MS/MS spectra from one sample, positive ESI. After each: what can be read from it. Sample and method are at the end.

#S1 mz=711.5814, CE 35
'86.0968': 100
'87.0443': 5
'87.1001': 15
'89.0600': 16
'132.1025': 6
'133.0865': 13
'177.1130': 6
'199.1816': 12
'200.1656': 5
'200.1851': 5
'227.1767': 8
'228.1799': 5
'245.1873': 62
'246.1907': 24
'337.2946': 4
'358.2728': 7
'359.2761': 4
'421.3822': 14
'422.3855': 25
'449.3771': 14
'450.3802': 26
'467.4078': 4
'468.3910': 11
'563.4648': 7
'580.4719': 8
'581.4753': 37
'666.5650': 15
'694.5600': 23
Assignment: By mass alone: 89.0600 C4H9O2+, 87.0443 C4H7O2+, 86.0968 C5H12N+. Often a marker: 89.0600 (polyethylene glycol unit), 86.0968 (leucine or isoleucine immonium); isomers are possible. Formula: undetermined. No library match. RT 4.3 min.

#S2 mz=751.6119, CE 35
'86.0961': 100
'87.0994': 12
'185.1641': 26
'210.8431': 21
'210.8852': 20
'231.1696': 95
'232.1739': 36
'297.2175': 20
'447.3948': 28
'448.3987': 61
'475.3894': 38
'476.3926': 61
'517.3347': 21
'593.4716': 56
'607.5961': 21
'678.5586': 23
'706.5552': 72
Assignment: Precursor loses C2H7N to 706.5552. By mass alone: 86.0961 C5H12N+. Often a marker: 86.0961 (leucine or isoleucine immonium); isomers are possible. Formula: undetermined. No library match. RT 4.3 min.

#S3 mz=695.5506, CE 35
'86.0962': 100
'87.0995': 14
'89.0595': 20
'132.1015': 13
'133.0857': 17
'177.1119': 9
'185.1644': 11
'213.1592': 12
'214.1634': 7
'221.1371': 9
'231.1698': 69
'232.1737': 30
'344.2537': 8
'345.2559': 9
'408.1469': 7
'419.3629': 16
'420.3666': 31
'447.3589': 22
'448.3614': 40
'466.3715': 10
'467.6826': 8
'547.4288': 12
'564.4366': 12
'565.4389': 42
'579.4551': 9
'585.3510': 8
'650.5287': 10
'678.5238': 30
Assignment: Precursor loses NH3 to 678.5238. By mass alone: 132.1015 C6H14NO2+, 89.0595 C4H9O2+, 86.0962 C5H12N+. Often a marker: 89.0595 (polyethylene glycol unit), 86.0962 (leucine or isoleucine immonium); isomers are possible. Formula: undetermined. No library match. The spectrum may be mixed. RT 3.5 min.

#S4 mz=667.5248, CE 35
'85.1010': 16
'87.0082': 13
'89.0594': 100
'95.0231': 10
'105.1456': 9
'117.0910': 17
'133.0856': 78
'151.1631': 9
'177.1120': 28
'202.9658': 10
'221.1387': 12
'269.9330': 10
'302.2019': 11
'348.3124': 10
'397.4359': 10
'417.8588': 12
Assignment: By mass alone: 117.0910 C6H13O2+, 95.0231 C4H3N2O+, 89.0594 C4H9O2+, 85.1010 C6H13+. Often a marker: 89.0594 (polyethylene glycol unit); isomers are possible. Formula: undetermined. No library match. The spectrum may be mixed. RT 3.5 min.

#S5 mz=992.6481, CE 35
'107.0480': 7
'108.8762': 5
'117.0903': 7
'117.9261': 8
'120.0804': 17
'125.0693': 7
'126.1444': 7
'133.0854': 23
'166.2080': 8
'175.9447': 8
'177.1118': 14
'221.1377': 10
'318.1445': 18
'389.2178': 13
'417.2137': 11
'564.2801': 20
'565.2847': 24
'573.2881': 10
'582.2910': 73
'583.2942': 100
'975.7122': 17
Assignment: By mass alone: 120.0804 C8H10N+, 117.0903 C6H13O2+. Often a marker: 120.0804 (phenylalanine immonium); isomers are possible. Formula: undetermined. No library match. The spectrum may be mixed. RT 3.7 min.

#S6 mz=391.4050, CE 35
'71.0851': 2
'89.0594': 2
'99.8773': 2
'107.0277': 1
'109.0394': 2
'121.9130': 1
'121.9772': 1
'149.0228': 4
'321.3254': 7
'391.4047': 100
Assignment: By mass alone: 109.0394 C5H5N2O+, 89.0594 C4H9O2+, 71.0851 C5H11+. Often a marker: 89.0594 (polyethylene glycol unit); isomers are possible. Formula: undetermined. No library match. RT 3.4 min.

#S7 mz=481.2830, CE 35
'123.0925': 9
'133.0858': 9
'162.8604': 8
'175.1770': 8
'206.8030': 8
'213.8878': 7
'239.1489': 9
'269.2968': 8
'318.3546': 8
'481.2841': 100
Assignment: Composition C28H43NaO3P+; not identified further. Another ion of the same compound would help confirm this. The spectrum may be mixed. RT 4.1 min.

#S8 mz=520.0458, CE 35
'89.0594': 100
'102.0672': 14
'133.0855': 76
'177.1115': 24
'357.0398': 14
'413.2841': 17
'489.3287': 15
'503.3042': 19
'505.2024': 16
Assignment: By mass alone: 89.0594 C4H9O2+. Often a marker: 89.0594 (polyethylene glycol unit); isomers are possible. Formula: undetermined. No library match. RT 4.3 min.

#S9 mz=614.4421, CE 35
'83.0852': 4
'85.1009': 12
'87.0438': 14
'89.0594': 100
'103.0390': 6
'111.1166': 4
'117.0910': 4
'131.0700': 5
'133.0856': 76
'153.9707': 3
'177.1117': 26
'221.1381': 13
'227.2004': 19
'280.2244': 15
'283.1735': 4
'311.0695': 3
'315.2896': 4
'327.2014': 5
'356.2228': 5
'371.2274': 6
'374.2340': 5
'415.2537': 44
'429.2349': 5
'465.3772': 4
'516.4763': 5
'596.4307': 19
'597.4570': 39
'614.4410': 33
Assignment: Ion C32H65NNaO6S+, likely [M+Na]+ of C32H65NO6S; structure open. Another ion of the same compound would help confirm this. The spectrum may be mixed. RT 3.9 min.
Peak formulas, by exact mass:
  83.0852 = C6H11+
  85.1009 = C6H13+
  87.0438 = C4H7O2+
  103.0390 = C4H7O3+
  111.1166 = C8H15+
  117.0910 = C6H13O2+
  131.0700 = C6H11O3+
  227.2004 = C14H27O2+
  280.2244 = C15H31NNaO2+
  356.2228 = C17H35NNaO3S+
  374.2340 = C19H36NO4S+
  596.4307 = C32H63NNaO5S+ (loss of H2O)
  614.4410 = precursor

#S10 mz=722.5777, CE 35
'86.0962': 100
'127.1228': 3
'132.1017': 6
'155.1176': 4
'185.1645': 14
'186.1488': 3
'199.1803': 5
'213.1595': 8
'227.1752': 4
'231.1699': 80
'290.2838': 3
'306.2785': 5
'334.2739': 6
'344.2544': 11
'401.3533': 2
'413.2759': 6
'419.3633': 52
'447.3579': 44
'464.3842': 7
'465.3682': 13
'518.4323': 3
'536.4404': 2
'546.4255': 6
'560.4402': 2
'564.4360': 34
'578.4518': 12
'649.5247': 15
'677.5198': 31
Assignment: Precursor loses C2H7N to 677.5198. By mass alone: 132.1017 C6H14NO2+, 86.0962 C5H12N+. Often a marker: 86.0962 (leucine or isoleucine immonium); isomers are possible. Formula: undetermined. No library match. RT 3.4 min.

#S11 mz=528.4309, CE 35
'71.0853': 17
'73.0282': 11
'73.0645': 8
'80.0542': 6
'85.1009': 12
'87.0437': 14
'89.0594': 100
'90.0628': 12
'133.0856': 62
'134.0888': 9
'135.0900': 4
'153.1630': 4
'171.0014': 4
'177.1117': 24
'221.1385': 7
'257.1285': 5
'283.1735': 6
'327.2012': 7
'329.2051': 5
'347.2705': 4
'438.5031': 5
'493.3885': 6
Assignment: By mass alone: 89.0594 C4H9O2+, 87.0437 C4H7O2+, 85.1009 C6H13+, 73.0645 C4H9O+, 73.0282 C3H5O2+, 71.0853 C5H11+. Often a marker: 89.0594 (polyethylene glycol unit); isomers are possible. Formula: undetermined. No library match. RT 3.4 min.

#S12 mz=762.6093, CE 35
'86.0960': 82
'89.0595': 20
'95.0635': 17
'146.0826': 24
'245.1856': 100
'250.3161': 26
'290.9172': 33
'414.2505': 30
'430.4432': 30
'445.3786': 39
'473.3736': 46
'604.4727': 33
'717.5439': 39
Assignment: By mass alone: 89.0595 C4H9O2+, 86.0960 C5H12N+. Often a marker: 89.0595 (polyethylene glycol unit), 86.0960 (leucine or isoleucine immonium); isomers are possible. Formula: undetermined. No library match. The spectrum may be mixed. RT 3.7 min.

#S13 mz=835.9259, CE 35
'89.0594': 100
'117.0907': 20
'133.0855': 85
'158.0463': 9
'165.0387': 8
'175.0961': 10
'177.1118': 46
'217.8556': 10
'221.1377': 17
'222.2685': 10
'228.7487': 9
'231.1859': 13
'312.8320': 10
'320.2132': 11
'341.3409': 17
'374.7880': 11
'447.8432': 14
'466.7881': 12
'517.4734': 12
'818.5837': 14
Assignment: By mass alone: 117.0907 C6H13O2+, 89.0594 C4H9O2+. Often a marker: 89.0594 (polyethylene glycol unit); isomers are possible. Formula: undetermined. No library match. RT 3.6 min.

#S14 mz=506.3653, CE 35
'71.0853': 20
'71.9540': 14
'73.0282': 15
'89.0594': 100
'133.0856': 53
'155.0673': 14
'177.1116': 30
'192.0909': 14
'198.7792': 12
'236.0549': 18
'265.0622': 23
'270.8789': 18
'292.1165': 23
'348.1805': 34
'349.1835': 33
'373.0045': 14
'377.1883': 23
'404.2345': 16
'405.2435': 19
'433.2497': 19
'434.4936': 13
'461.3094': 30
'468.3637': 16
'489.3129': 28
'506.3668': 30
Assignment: By mass alone: 89.0594 C4H9O2+, 73.0282 C3H5O2+, 71.0853 C5H11+. Often a marker: 89.0594 (polyethylene glycol unit); isomers are possible. Formula: undetermined. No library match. The spectrum may be mixed. RT 4.1 min.

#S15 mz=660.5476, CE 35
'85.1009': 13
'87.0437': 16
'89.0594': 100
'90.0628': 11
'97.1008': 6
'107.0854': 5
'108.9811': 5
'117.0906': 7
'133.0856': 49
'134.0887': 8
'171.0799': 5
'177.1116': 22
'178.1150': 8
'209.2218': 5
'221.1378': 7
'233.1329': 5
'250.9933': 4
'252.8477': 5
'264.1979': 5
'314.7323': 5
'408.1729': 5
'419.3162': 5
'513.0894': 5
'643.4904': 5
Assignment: By mass alone: 117.0906 C6H13O2+, 97.1008 C7H13+, 89.0594 C4H9O2+, 87.0437 C4H7O2+, 85.1009 C6H13+. Often a marker: 89.0594 (polyethylene glycol unit); isomers are possible. Formula: undetermined. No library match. RT 3.6 min.

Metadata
Organism: Homo sapiens
MS platform: Obitrap ID-X Tribrid
Study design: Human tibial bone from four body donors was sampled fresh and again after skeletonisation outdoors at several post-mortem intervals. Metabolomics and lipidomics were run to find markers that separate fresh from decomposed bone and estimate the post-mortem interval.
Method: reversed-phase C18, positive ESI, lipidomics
Time: 219 days post-mortem
Clinical group: deceased body donor
Material: tibial bone
Decomposition stage: Skeletonised
Dataset: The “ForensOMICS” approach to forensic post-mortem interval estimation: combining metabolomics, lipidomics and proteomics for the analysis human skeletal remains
